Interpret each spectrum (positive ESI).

dict(spectrum=1, selectedIonMz=374.2296, z="1+", peakList=[(86.097, 100.0, "C5H12N+"), (148.061, 9.1, "C5H10NO4+"), (199.181, 42.6, "C11H23N2O+"), (227.176, 15.8, "C12H23N2O2+"), (261.144, 10.1, "C11H21N2O5+")])
Call: Tentatively Ile-Ile-Glu, CCC(C)C(N)C(=O)NC(C(=O)NC(CCC(=O)O)C(=O)O)C(C)CC or a related isomer (C17H31N3O6, [M+H]+). Elutes at 1.4 min.
Chance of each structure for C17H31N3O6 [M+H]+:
  Ile-Ile-Glu, CCC(C)C(N)C(=O)NC(C(=O)NC(CCC(=O)O)C(=O)O)C(C)CC, p=0.16
  Leu-Leu-Glu, CC(C)CC(N)C(=O)NC(CC(C)C)C(=O)NC(CCC(=O)O)C(=O)O, p=0.10
  Ile-Leu-Glu, CCC(C)C(N)C(=O)NC(CC(C)C)C(=O)NC(CCC(=O)O)C(=O)O, p=0.07
  Leu-Ile-Glu, CCC(C)C(NC(=O)C(N)CC(C)C)C(=O)NC(CCC(=O)O)C(=O)O, p=0.05
  not listed, p=0.62

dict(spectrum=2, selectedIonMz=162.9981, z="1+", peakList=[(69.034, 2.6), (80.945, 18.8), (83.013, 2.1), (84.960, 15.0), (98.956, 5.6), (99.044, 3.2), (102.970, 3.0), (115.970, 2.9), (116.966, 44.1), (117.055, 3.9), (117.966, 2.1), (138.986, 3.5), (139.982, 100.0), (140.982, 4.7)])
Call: Reads as inorganic or metal-containing ion. This scan alone may not settle the call. Elutes at 1.4 min.

dict(spectrum=3, selectedIonMz=283.1748, z="1+", peakList=[(58.982, 3.5), (74.005, 3.6), (87.045, 4.9, "C4H7O2+"), (89.060, 100.0, "C4H9O2+"), (92.036, 4.2), (133.086, 46.6, "C6H13O3+"), (134.982, 4.2), (136.902, 5.0), (145.049, 5.5, "C6H9O4+"), (145.066, 4.7), (177.112, 5.3, "C8H17O4+"), (202.108, 56.3), (232.929, 6.6), (237.158, 5.3), (239.150, 10.7, "C10H23O6+")])
Call: [M+H]+ of C12H26O7; best candidate, uncertain: Hexaethylene glycol, OCCOCCOCCOCCOCCOCCO. Class: Organooxygen compounds. Elutes at 1.4 min.
Chance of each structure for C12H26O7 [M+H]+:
  Hexaethylene glycol, OCCOCCOCCOCCOCCOCCO, p=0.56
  not listed, p=0.44

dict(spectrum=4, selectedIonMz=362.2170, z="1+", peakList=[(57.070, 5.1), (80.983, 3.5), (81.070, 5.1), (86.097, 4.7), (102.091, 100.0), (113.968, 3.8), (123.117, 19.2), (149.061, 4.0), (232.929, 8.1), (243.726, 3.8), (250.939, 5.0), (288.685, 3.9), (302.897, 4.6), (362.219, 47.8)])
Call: Candidate ion formulas, none certain: C17H32NO7+, score 0.59. Under C17H32NO7+: main product ions: 123.117 C9H15+, 81.070 C6H9+, 57.070 C4H9+. Elutes at 1.4 min.

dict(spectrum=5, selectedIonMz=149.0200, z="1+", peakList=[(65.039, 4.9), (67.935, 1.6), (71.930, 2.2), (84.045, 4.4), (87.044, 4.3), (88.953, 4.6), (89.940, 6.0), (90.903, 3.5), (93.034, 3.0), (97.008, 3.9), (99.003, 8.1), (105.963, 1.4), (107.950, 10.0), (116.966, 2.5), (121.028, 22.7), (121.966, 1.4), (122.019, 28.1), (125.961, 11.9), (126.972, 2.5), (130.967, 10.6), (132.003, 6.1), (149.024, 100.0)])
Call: Reads as inorganic or metal-containing ion. Elutes at 1.4 min.

dict(spectrum=6, selectedIonMz=261.1300, z="1+", peakList=[(57.071, 3.1), (70.066, 4.4), (71.049, 65.0, "C4H7O+"), (84.960, 32.6), (85.085, 3.9), (86.097, 7.7), (88.092, 3.9), (89.024, 18.2, "C3H5O3+"), (95.044, 3.9), (95.049, 13.1, "C6H7O+"), (104.014, 4.0), (109.102, 5.0, "C8H13+"), (113.060, 100.0, "C6H9O2+"), (131.070, 47.2, "C6H11O3+"), (136.077, 6.5), (173.082, 5.8, "C8H13O4+"), (237.908, 33.0), (243.053, 5.5), (255.921, 7.0), (261.128, 47.1, "precursor")])
Call: [M+Na]+ of C10H22O6; best candidate, uncertain: pentaethylene glycol, OCCOCCOCCOCCOCCO. Another ion of the same compound would help confirm this. Elutes at 1.4 min.

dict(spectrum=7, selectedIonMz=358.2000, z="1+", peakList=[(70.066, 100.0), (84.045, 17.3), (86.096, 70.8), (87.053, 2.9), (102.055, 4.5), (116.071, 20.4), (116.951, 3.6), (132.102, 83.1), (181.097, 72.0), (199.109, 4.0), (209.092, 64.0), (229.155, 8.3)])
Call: Small ions: 132.102 C6H14NO2+, 116.071 C5H10NO2+, 86.096 C5H12N+, 84.045 C4H6NO+, 70.066 C4H8N+. Possible markers: 86.096 (leucine or isoleucine immonium), 84.045 (glutamate or glutamine fragment), 70.066 (proline immonium). Elutes at 1.4 min.

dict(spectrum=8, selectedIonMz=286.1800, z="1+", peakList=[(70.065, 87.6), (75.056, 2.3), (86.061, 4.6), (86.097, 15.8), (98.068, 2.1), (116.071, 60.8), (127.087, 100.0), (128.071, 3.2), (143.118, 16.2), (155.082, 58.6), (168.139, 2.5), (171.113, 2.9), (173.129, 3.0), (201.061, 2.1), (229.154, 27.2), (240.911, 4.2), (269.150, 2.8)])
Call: Small ions: 116.071 C5H10NO2+, 86.097 C5H12N+, 70.065 C4H8N+. Possible markers: 86.097 (leucine or isoleucine immonium), 70.065 (proline immonium). Elutes at 1.4 min.

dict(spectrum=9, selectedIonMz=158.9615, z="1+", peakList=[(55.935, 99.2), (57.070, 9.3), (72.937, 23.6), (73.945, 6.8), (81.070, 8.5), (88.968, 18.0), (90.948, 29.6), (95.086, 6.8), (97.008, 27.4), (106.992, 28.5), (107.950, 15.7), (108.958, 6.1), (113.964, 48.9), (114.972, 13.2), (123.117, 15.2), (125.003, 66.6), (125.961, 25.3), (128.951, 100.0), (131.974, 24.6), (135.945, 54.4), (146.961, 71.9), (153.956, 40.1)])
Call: Reads as inorganic or metal-containing ion. Elutes at 1.5 min.

dict(spectrum=10, selectedIonMz=223.0960, z="1+", peakList=[(73.029, 54.3, "C3H5O2+"), (89.060, 26.3, "C4H9O2+"), (113.964, 6.8), (117.055, 20.9, "C5H9O3+"), (117.070, 17.3, "C9H9+"), (119.049, 5.8, "C8H7O+"), (132.959, 6.6), (133.086, 5.7), (135.080, 6.9, "C9H11O+"), (141.958, 9.7), (145.064, 19.3, "C10H9O+"), (149.023, 5.7, "C8H5O3+"), (155.975, 53.8), (156.983, 26.2), (159.970, 21.4), (177.055, 10.4, "C10H9O3+"), (177.091, 51.8, "C11H13O2+"), (177.957, 23.7), (178.122, 6.2), (199.998, 7.2), (200.973, 35.2), (223.095, 100.0, "precursor")])
Call: Composition C12H15O4+; not identified further. This scan alone may not settle the call. Elutes at 1.4 min.

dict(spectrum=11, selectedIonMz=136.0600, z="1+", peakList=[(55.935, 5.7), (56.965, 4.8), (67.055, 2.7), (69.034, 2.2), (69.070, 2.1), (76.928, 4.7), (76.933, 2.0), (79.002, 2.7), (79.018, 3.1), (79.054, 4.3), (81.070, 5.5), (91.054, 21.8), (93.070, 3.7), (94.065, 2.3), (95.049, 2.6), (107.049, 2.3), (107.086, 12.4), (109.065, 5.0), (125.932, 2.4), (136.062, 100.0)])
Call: Composition C4H10NO4+; not identified further. Possibly formed in the source. Elutes at 1.4 min.

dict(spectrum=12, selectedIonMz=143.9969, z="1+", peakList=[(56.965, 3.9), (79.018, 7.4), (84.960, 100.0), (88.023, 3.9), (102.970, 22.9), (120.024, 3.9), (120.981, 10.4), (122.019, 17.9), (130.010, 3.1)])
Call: Reads as inorganic or metal-containing ion. Elutes at 1.5 min.

dict(spectrum=13, selectedIonMz=214.1551, z="1+", peakList=[(56.050, 5.6, "C3H6N+"), (67.055, 2.8), (69.071, 6.2, "C5H9+"), (84.960, 14.8), (88.076, 2.3), (91.054, 2.3), (93.070, 2.2), (95.086, 2.9), (109.101, 12.2, "C8H13+"), (116.071, 2.1), (119.086, 3.3), (137.097, 7.8, "C9H13O+"), (154.123, 100.0, "C9H16NO+"), (155.071, 2.4), (155.127, 2.1), (158.929, 8.0), (171.149, 40.0, "C9H19N2O+"), (176.939, 18.9), (194.950, 3.2), (197.130, 2.9), (204.934, 8.7)])
Call: Tentative composition C10H20N3O2+. Elutes at 1.5 min.
Chance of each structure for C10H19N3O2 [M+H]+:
  2-[1-(aminomethyl)cyclohexyl]-N-carbamoylacetamide, NCC1(CC(=O)NC(N)=O)CCCCC1, p=0.12
  6-[(4S,5R)-5-methyl-2-oxoimidazolidin-4-yl]hexanamide, CC1NC(=O)NC1CCCCCC(N)=O, p=0.07
  not listed, p=0.81

dict(spectrum=14, selectedIonMz=344.1826, z="1+", peakList=[(70.065, 100.0, "C4H8N+"), (86.097, 34.0, "C5H12N+"), (87.044, 6.2, "C4H7O2+"), (88.039, 4.3, "C3H6NO2+"), (89.060, 22.4, "C4H9O2+"), (102.091, 5.9, "C5H12NO+"), (116.071, 14.3, "C5H10NO2+"), (123.117, 4.6, "C9H15+"), (132.102, 3.8), (133.086, 14.7, "C6H13O3+"), (144.102, 11.2, "C7H14NO2+"), (155.081, 4.4, "C7H11N2O2+"), (167.081, 4.9, "C8H11N2O2+"), (185.092, 46.3, "C8H13N2O3+"), (196.061, 4.3, "C9H10NO4+"), (200.140, 12.9, "C9H18N3O2+"), (201.124, 3.9), (213.088, 22.0, "C9H13N2O4+"), (229.155, 37.7, "C11H21N2O3+"), (267.134, 6.4, "C13H19N2O4+"), (309.143, 4.4, "C15H21N2O5+"), (326.170, 4.0)])
Call: Tentatively Asp-Pro-Ile, CCC(C)C(NC(=O)C1CCCN1C(=O)C(N)CC(=O)O)C(=O)O or a related isomer (C15H25N3O6, [M+H]+). Elutes at 1.5 min.
Chance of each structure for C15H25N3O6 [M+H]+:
  Asp-Pro-Ile, CCC(C)C(NC(=O)C1CCCN1C(=O)C(N)CC(=O)O)C(=O)O, p=0.24
  Asp-Pro-Leu, CC(C)CC(NC(=O)C1CCCN1C(=O)C(N)CC(=O)O)C(=O)O, p=0.16
  not listed, p=0.60

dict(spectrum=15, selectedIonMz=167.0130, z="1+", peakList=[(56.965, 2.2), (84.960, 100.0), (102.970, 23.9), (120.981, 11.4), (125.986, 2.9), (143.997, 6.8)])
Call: Reads as inorganic or metal-containing ion. Elutes at 1.3 min.

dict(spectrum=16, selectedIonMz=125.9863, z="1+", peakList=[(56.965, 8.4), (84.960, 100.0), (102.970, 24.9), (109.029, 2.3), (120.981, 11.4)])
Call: Reads as calcium adduct ion (CaC3H4NO2+). Elutes at 1.4 min.

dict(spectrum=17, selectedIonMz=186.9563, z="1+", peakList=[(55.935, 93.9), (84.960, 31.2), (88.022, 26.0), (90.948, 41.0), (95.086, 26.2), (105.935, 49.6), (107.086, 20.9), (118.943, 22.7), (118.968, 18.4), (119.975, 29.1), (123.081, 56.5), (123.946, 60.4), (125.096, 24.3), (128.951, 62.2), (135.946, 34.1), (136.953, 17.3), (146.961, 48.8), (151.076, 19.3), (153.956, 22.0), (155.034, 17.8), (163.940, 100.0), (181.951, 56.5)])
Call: Reads as inorganic or metal-containing ion. Elutes at 1.4 min.

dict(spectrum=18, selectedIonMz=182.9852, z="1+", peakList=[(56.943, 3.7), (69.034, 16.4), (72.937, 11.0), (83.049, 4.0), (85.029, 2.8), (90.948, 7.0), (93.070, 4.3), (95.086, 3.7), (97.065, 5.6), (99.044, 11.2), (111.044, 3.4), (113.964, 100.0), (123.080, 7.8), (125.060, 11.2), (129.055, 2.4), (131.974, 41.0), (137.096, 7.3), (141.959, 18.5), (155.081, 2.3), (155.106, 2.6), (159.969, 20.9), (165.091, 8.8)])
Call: Reads as iron adduct ion (FeC5H7N2O2+). This scan alone may not settle the call. Elutes at 1.5 min.

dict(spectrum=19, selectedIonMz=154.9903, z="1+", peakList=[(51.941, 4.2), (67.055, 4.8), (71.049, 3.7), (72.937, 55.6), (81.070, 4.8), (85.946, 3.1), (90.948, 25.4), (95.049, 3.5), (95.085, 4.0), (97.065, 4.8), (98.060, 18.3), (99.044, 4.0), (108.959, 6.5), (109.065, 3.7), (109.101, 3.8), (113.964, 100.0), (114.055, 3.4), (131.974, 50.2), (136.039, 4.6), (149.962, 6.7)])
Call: Reads as inorganic or metal-containing ion. Elutes at 1.3 min.

dict(spectrum=20, selectedIonMz=239.1489, z="1+", peakList=[(58.066, 4.7), (59.050, 3.8), (73.029, 5.5, "C3H5O2+"), (83.049, 4.8, "C5H7O+"), (84.960, 5.8), (88.121, 3.2), (89.060, 100.0, "C4H9O2+"), (106.846, 3.4), (133.086, 33.9, "C6H13O3+"), (152.071, 4.8), (162.055, 6.1), (193.050, 3.4), (194.082, 15.8), (195.123, 18.5, "C8H19O5+"), (223.061, 6.7), (239.149, 3.8, "precursor")])
Call: [M+H]+ of C10H22O6; best candidate, uncertain: pentaethylene glycol, OCCOCCOCCOCCOCCO. Elutes at 1.4 min.
Chance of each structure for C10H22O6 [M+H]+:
  pentaethylene glycol, OCCOCCOCCOCCOCCO, p=0.52
  4-[2-[2-(2-hydroxyethoxy)ethoxy]ethoxy]butane-1,3-diol, OCCOCCOCCOCC(O)CCO, p=0.05
  not listed, p=0.43

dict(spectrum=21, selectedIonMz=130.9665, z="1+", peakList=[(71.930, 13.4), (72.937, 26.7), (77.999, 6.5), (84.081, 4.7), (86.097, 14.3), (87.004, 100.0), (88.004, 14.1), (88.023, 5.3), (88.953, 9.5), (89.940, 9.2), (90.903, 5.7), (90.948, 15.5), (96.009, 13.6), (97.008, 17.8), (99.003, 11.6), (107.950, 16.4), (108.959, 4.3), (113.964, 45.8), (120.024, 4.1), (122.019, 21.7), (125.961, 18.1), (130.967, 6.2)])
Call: Reads as iron adduct ion (FeC2H5NO2+). Elutes at 1.3 min.

dict(spectrum=22, selectedIonMz=316.2117, z="1+", peakList=[(57.070, 2.4), (58.066, 2.8), (76.076, 2.7), (81.070, 3.7, "C6H9+"), (84.081, 4.9, "C5H10N+"), (85.065, 6.1, "C5H9O+"), (99.044, 3.3, "C5H7O2+"), (102.091, 4.2, "C5H12NO+"), (115.039, 4.9, "C5H7O3+"), (116.071, 2.9), (116.107, 22.2, "C6H14NO+"), (123.117, 11.7, "C9H15+"), (144.066, 2.4), (159.065, 19.6, "C7H11O4+"), (173.129, 1.9), (176.092, 20.0, "C7H14NO4+"), (184.170, 1.6), (216.123, 78.7, "C10H18NO4+"), (217.127, 3.6), (260.149, 1.6), (316.212, 100.0, "precursor")])
Call: [M+H]+ of C16H29NO5; best candidate, uncertain: COC(=O)CCC(=O)OCCN1C(C)(C)CC(O)CC1(C)C. Elutes at 1.4 min.
Chance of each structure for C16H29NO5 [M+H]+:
  COC(=O)CCC(=O)OCCN1C(C)(C)CC(O)CC1(C)C, p=0.67
  C=C(CC(=O)OC)OOCCN1C(C)(C)CC(O)CC1(C)C, p=0.07
  COC(=O)CCC(=O)OCCN1C(C)(C)CCC(O)C1(C)C, p=0.03
  not listed, p=0.23

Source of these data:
Source given for the study: environmental samples
Mass spectrometer: Q Exactive
Preparation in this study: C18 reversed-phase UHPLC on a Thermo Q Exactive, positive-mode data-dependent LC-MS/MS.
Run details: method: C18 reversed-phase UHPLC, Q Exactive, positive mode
Study: EMP 500 Metabolomics
Accession: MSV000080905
